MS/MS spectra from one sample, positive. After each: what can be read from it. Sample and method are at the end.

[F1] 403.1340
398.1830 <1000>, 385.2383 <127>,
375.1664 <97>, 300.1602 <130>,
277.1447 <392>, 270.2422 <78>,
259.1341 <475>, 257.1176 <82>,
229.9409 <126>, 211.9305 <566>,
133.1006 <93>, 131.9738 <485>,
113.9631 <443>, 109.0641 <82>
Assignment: Probably not a sample metabolite as such: iron adduct ion, FeC16H31N2O4S+. tR 8.9 min.

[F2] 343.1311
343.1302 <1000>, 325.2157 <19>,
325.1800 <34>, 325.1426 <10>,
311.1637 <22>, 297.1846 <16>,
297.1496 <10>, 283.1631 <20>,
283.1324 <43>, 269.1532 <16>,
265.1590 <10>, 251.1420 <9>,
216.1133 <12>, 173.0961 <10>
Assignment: Not annotated. tR 8.9 min.

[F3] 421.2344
421.2341 <278> (C20H38O7P+ precursor), 285.2414 <590> (C17H33O3+ loss of C3H5O4P),
211.2049 <69> (C14H27O+), 211.0358 <220> (C6H12O6P+),
193.0254 <261> (C6H10O5P+), 155.0098 <1000> (C3H8O5P+),
136.9993 <480> (C3H6O4P+), 123.1163 <39>,
109.1005 <74> (C8H13+), 98.9836 <89> (H4O4P+),
95.0850 <96> (C7H11+), 85.1006 <55> (C6H13+),
81.0695 <40>, 71.0851 <59> (C5H11+)
Assignment: Likely the lipid LPG 14:0 (C20H41O9P, [M+H-2H2O]+). tR 9.0 min.

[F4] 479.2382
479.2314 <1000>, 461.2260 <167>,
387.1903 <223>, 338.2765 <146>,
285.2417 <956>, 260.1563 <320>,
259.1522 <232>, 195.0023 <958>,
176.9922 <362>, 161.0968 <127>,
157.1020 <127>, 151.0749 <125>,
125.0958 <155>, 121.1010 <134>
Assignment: Precursor loses H2O to 461.2260. Low-mass fragments fit 151.0749 C9H11O2+, 125.0958 C8H13O+, 121.1010 C9H13+. tR 9.0 min.

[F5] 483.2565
483.2571 <1000> (C23H40NaO9+ precursor), 465.2588 <42>,
355.1857 <39>, 295.1490 <36>,
281.1339 <283> (C13H22NaO5+), 259.1529 <47> (C13H23O5+),
227.1424 <39> (C16H19O+), 225.1086 <338> (C10H18NaO4+),
184.0723 <80> (C9H12O4+•), 173.1317 <33> (C13H17+),
173.0947 <36> (C12H13O+), 135.0796 <40> (C9H11O+),
121.1002 <34> (C9H13+), 95.0850 <39> (C7H11+)
Assignment: Likely formula C23H40O9 ([M+Na]+, ion C23H40NaO9+). This scan alone may not settle the call. tR 9.0 min.

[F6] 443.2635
443.2675 <163> (C23H39O8+ precursor), 203.1271 <601> (C10H19O4+),
189.1115 <32>, 185.1166 <33>,
171.1009 <75> (C9H15O3+), 157.1217 <130> (C9H17O2+),
153.0905 <236> (C9H13O2+), 143.1061 <49> (C8H15O2+),
135.0799 <193> (C9H11O+), 125.0955 <1000> (C8H13O+),
111.0798 <35>, 107.0850 <190> (C8H11+),
97.1006 <373> (C7H13+), 83.0850 <74> (C6H11+)
Assignment: Likely formula C23H38O8 ([M+H]+, ion C23H39O8+). tR 9.1 min.

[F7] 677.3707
677.3688 <1000> (C31H58NaO14+ precursor), 549.2751 <24>,
515.3165 <150> (C25H48NaO9+ loss of C6H10O5), 457.2265 <11> (C19H37O12+),
395.2760 <27> (C21H40NaO5+), 377.2651 <14> (C21H38NaO4+),
357.1455 <38>, 347.0951 <15> (C14H19O10+),
343.1291 <59>, 195.0032 <21>,
184.0722 <27> (C9H12O4+•), 176.9934 <11>,
119.0856 <13> (C9H11+), 86.9022 <8>
Assignment: Best ion formula, uncertain: C31H58NaO14+. tR 9.2 min.

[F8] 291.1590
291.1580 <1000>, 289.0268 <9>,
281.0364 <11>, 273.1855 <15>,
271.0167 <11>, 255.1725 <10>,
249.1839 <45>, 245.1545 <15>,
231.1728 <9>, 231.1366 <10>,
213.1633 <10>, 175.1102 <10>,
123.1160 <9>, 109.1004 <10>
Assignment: Best ion formula, uncertain: C17H23O4+. tR 9.6 min.

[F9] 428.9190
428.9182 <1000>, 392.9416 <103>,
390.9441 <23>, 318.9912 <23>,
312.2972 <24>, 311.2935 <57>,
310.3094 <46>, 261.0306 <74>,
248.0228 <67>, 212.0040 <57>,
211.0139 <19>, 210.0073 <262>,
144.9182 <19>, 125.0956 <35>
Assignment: Precursor loses HCl to 392.9416. Low-mass fragments fit 125.0956 C8H13O+. tR 9.7 min.

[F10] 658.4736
227.1998 <1000> (C14H27O2+), 218.1015 <178> (C9H16NO5+),
184.0731 <31>, 158.0804 <137> (C7H12NO3+),
144.0653 <38>, 133.0855 <79> (C6H13O3+),
130.0858 <32>, 89.0591 <79> (C4H9O2+)
Assignment: Likely CCCCCCCCCCCC(=O)OCCOCCOCCOCCOCCOCCOCCOCCOCCOCCO or a close isomer (C32H64O12, [M+NH4]+). tR 9.8 min.
Ranked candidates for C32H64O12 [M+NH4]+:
  CCCCCCCCCCCC(=O)OCCOCCOCCOCCOCCOCCOCCOCCOCCOCCO: 0.74
  something else: 0.26

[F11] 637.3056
581.2410 <1000> (C29H43O8P2+ loss of C4H8), 525.1788 <716> (C25H35O8P2+ loss of C8H16),
469.1151 <117> (C21H27O8P2+ loss of C12H24), 393.0852 <431> (C15H23O8P2+),
337.0227 <321> (C11H15O8P2+), 310.2820 <44>,
309.2775 <77> (C20H37O2+), 295.1087 <40> (C15H20O4P+),
284.2666 <51>, 283.2618 <87> (C18H35O2+),
239.0462 <60> (C11H12O4P+), 184.0726 <86>,
147.1162 <42> (C11H15+)
Assignment: [M+H]+ of C33H50O8P2; best candidate, uncertain: CC(C)(C)c1ccc(OP2(=O)OCC3(CO2)COP(=O)(Oc2ccc(C(C)(C)C)cc2C(C)(C)C)OC3)c(C(C)(C)C)c1. tR 10.5 min.
Ranked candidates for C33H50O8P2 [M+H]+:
  CC(C)(C)c1ccc(OP2(=O)OCC3(CO2)COP(=O)(Oc2ccc(C(C)(C)C)cc2C(C)(C)C)OC3)c(C(C)(C)C)c1: 0.64
  something else: 0.36

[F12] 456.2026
289.2153 <417> (C19H29O2+ loss of C7H5NS2), 238.0360 <51>,
233.1536 <47> (C15H21O2+), 219.1738 <133> (C15H23O+),
205.1584 <204> (C14H21O+), 177.0905 <39>,
173.1175 <37>, 163.1114 <116> (C11H15O+),
156.1378 <1000> (C9H18NO+), 149.0961 <49> (C10H13O+),
98.0959 <107> (C6H12N+)
Assignment: Best ion formula, uncertain: C26H34NO2S2+. This scan alone may not settle the call. tR 10.5 min.

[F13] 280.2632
280.2626 <1000> (C18H34NO+ precursor), 264.2397 <116>,
263.2361 <655> (C18H31O+ loss of NH3), 246.2291 <102>,
245.2257 <601> (C18H29+ loss of H2O + NH3), 221.2258 <83> (C16H29+ loss of C2H5NO),
165.1633 <82> (C12H21+ loss of C6H13NO), 161.1320 <82>,
149.1320 <99> (C11H17+ loss of C7H17NO), 135.1163 <82> (C10H15+ loss of C8H19NO),
123.1163 <112> (C9H15+ loss of C9H19NO), 109.1007 <152> (C8H13+ loss of C10H21NO),
95.0850 <151> (C7H11+ loss of C11H23NO), 81.0694 <106> (C6H9+ loss of C12H25NO)
Assignment: A weak lead: FA 18:2 amide, C18H33NO, [M+H]+. tR 10.7 min.

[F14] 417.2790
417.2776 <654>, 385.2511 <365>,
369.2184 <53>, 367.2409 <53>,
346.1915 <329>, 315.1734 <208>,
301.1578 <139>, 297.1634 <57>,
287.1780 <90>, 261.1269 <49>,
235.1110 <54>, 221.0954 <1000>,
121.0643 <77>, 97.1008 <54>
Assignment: Tentative formulas, best first: C29H37O2+ 0.83. Under C29H37O2+: assigned ions: 385.2511 C28H33O+, 367.2409 C28H31+, 315.1734 C23H23O+, 301.1578 C22H21O+, 287.1780 C22H23+, 261.1269 C19H17O+, 235.1110 C17H15O+, 221.0954 C16H13O+, 121.0643 C8H9O+, 97.1008 C7H13+. Precursor loses CH4O to 385.2511. tR 11.0 min.

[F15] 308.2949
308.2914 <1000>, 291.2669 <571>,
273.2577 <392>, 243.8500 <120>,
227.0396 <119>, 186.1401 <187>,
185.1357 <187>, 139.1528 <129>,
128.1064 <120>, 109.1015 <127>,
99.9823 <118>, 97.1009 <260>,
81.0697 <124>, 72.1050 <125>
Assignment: A weak lead: FA 20:2 amide, C20H37NO, [M+H]+. tR 11.0 min.

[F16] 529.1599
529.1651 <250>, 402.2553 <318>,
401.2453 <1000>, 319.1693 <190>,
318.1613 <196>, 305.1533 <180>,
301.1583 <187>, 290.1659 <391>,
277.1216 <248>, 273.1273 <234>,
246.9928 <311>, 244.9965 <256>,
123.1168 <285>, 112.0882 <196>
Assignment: Low-mass fragments fit 123.1168 C9H15+. tR 11.0 min.

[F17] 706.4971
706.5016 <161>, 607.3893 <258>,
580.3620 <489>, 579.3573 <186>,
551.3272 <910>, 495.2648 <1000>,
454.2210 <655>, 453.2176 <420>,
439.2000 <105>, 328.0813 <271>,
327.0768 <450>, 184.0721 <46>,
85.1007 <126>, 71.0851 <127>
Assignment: Low-mass fragments fit 85.1007 C6H13+, 71.0851 C5H11+. tR 11.1 min.

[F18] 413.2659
413.2680 <1000> (C24H38NaO4+ precursor), 407.9965 <91>,
395.3282 <62>, 377.3192 <79>,
377.2848 <78>, 322.3363 <61>,
301.1397 <854> (C16H22NaO4+ loss of C8H16), 193.1575 <91> (C13H21O+),
189.0144 <211> (C8H6NaO4+), 171.0048 <112>,
147.1169 <86> (C11H15+), 123.1167 <102> (C9H15+),
123.0801 <60> (C8H11O+), 109.1007 <108> (C8H13+)
Assignment: Tentatively Diisooctyl phthalate, CC(C)CCCCCOC(=O)c1ccccc1C(=O)OCCCCCC(C)C or a related isomer (C24H38O4, [M+Na]+). tR 11.2 min.
Ranked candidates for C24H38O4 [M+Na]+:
  Dioctyl Phthalate, CCCCCCCCOC(=O)c1ccccc1C(=O)OCCCCCCCC: 0.30
  Diisooctyl phthalate, CC(C)CCCCCOC(=O)c1ccccc1C(=O)OCCCCCC(C)C: 0.12
  CCCCCCC(C)OC(=O)c1ccccc1C(=O)OC(C)CCCCCC: 0.08
  something else: 0.50

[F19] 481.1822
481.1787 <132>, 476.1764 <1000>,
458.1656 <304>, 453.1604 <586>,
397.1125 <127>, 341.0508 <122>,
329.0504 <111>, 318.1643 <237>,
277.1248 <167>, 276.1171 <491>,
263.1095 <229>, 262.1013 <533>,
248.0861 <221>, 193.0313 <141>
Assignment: Reads as metal adduct ion. tR 11.3 min.

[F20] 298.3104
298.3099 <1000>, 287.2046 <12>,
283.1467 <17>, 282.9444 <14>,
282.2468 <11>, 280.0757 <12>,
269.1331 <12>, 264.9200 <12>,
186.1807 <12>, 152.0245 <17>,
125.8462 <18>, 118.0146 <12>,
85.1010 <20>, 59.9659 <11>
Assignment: The ion is C19H40NO+. tR 11.4 min.

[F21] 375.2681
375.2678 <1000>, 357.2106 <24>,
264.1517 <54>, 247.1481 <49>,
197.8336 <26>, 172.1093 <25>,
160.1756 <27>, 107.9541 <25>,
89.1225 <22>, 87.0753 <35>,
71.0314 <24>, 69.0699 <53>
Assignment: Best ion formula, uncertain: C27H35O+. This scan alone may not settle the call. tR 11.5 min.

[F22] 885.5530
885.5433 <74> (C55H73N4O6+ precursor), 607.2523 <539> (C35H35N4O6+),
606.2436 <305> (C35H34N4O6+•), 579.2579 <140> (C34H35N4O5+),
547.2319 <1000> (C33H31N4O4+), 546.2147 <48>,
385.1747 <37>, 228.2037 <43>,
227.1999 <112> (C14H27O2+)
Assignment: Tentatively Pheophytin-b, C=Cc1c(C)c2cc3nc(c4c5[nH]c(cc6nc(cc1[nH]2)C(C=O)=C6CC)c(C)c5C(=O)C4C(=O)OC)C(CCC(=O)OCC=C(C)CCCC(C)CCCC(C)CCCC(C)C)C3C or a related isomer (C55H72N4O6, [M+H]+). Class: Tetrapyrroles and derivatives. tR 11.8 min.
Ranked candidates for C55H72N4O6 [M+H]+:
  Pheophytin-b, C=Cc1c(C)c2cc3nc(c4c5[nH]c(cc6nc(cc1[nH]2)C(C=O)=C6CC)c(C)c5C(=O)C4C(=O)OC)C(CCC(=O)OCC=C(C)CCCC(C)CCCC(C)CCCC(C)C)C3C: 0.64
  something else: 0.36

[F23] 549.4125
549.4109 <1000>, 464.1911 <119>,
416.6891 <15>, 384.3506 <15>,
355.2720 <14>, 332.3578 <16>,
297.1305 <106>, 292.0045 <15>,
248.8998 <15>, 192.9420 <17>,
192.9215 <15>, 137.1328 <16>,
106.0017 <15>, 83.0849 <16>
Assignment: Best ion formula, uncertain: C31H58NaO6+. This scan alone may not settle the call. tR 11.9 min.

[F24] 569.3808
569.3790 <1000> (C33H54NaO6+ precursor), 458.2577 <255>,
457.2545 <963> (C25H38NaO6+ loss of C8H16), 346.1333 <63>,
345.1296 <363> (C17H22NaO6+)
Assignment: Tentatively trioctyl benzene-1,2,4-tricarboxylate, CCCCCCCCOC(=O)c1ccc(C(=O)OCCCCCCCC)c(C(=O)OCCCCCCCC)c1 or a related isomer (C33H54O6, [M+Na]+). Class: Benzene and substituted derivatives. tR 13.3 min.
Ranked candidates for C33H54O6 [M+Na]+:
  Tris(2-ethylhexyl)trimellitate, CCCCC(CC)COC(=O)c1ccc(C(=O)OCC(CC)CCCC)c(C(=O)OCC(CC)CCCC)c1: 0.19
  trioctyl benzene-1,2,4-tricarboxylate, CCCCCCCCOC(=O)c1ccc(C(=O)OCCCCCCCC)c(C(=O)OCCCCCCCC)c1: 0.17
  trioctan-2-yl benzene-1,2,4-tricarboxylate, CCCCCCC(C)OC(=O)c1ccc(C(=O)OC(C)CCCCCC)c(C(=O)OC(C)CCCCCC)c1: 0.08
  tris(6-methylheptyl) benzene-1,2,4-tricarboxylate, CC(C)CCCCCOC(=O)c1ccc(C(=O)OCCCCCC(C)C)c(C(=O)OCCCCCC(C)C)c1: 0.07
  something else: 0.49

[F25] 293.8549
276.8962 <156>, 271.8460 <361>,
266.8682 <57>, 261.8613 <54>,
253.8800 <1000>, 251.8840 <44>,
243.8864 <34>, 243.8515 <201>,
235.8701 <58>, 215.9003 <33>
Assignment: Reads as inorganic or metal-containing ion. tR 14.1 min.

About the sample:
Source given for the study: environmental samples
Instrument: LTQ Orbitrap Elite
Study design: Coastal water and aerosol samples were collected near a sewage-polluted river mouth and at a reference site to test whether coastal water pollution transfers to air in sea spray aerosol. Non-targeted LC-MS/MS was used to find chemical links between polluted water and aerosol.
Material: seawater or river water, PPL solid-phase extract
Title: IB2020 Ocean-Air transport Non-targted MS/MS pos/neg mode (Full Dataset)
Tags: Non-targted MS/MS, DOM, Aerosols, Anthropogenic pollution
